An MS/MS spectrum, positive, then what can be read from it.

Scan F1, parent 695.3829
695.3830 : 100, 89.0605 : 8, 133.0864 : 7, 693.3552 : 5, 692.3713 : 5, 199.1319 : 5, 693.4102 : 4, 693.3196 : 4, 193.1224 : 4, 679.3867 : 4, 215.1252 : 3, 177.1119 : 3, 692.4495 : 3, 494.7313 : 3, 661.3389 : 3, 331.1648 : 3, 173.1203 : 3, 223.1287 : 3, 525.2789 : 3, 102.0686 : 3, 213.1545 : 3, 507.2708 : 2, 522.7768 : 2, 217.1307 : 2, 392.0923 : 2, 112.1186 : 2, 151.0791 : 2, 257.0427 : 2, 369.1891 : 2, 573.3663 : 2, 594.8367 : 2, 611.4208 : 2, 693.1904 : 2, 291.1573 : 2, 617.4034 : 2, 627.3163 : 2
The ion is C31H60NaO15+. Another ion of the same compound would help confirm this. RT = 173 s

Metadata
Species: Homo sapiens
Acquired on: maXis
Study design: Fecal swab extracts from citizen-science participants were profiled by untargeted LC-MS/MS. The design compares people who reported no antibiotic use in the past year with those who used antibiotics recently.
Extract: 90% ethanol
Material: feces (swab extract)
Method: RP C18 LC-MS/MS positive, maXis qTOF
Study: AMG 500 antibiotics 09222016
Keywords: Fecal, American Gut, antibiotic
Accession: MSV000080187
